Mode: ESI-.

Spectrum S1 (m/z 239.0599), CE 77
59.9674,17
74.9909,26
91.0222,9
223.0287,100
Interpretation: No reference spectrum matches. Ranked ion formulas (unconfirmed): C8H15O6S-, score 0.78. The first would be C8H16O6S as [M-H]-. Under C8H15O6S-: fragments: 223.0287 C7H11O6S-, 91.0222 C3H7OS-, 74.9909 C2H3OS-. Elutes at 41 s.

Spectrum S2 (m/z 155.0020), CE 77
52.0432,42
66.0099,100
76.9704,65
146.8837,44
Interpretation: The ion is C3H7O5S-. A better scan would help confirm this. Elutes at 41 s.

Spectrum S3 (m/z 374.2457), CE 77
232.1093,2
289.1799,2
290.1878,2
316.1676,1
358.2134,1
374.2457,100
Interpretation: [M-H]- of C21H33N3O3; best candidate, uncertain: CC(C)(C)C(=O)Nc1cc(NC(=O)C(C)(C)C)cc(NC(=O)C(C)(C)C)c1. Likely class: Benzene and substituted derivatives. (p = 0.65). Elutes at 41 s.
Chance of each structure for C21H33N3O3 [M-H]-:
- 0.65 CC(C)(C)C(=O)Nc1cc(NC(=O)C(C)(C)C)cc(NC(=O)C(C)(C)C)c1
- 0.03 CC(C)(C)C(=O)Nc1ccc(NC(=O)C(C)(C)C)c(NC(=O)C(C)(C)C)c1
- 0.32 none of these
Annotated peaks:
- 232.1093: C12H14N3O2-
- 289.1799: C16H23N3O2-•
- 290.1878: C16H24N3O2- loss of C5H8O
- 316.1676: C17H22N3O3- loss of C4H10
- 358.2134: C20H28N3O3- loss of CH4
- 374.2457: C21H32N3O3- precursor

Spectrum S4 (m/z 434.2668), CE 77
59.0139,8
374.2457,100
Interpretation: Ion C23H36N3O5-, likely [M+CH3COO]- of C21H33N3O3; structure open. (p = 0.78). Elutes at 42 s.
Chance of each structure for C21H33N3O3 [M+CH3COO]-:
- 0.49 CC(C)(C)C(=O)Nc1cc(NC(=O)C(C)(C)C)cc(NC(=O)C(C)(C)C)c1
- 0.04 N-[3,5-bis(3-methylbutanoylamino)phenyl]-3-methylbutanamide, CC(C)CC(=O)Nc1cc(NC(=O)CC(C)C)cc(NC(=O)CC(C)C)c1
- 0.47 none of these
Annotated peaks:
- 59.0139: C2H3O2-
- 374.2457: C21H32N3O3- loss of C2H4O2

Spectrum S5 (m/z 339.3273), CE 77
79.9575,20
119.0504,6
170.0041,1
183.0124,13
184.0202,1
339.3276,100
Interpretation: Best ion formula, uncertain: C22H43O2-. May be an in-source fragment. Elutes at 42 s.

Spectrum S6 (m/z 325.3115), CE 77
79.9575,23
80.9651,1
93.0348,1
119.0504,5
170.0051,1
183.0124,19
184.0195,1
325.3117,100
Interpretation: Best ion formula, uncertain: C21H41O2-. Elutes at 42 s.

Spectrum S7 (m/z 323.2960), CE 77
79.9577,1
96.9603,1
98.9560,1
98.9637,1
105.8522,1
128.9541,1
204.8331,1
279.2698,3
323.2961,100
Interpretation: Ion C21H39O2-, likely [M-H]- of C21H40O2; structure open. Elutes at 42 s.

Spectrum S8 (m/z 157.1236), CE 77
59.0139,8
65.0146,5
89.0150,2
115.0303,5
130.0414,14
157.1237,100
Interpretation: Ion C9H17O2-, likely [M-H]- of C9H18O2; structure open. Elutes at 42 s.

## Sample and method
Acquired on: Thermo Orbitrap Exploris 240
Run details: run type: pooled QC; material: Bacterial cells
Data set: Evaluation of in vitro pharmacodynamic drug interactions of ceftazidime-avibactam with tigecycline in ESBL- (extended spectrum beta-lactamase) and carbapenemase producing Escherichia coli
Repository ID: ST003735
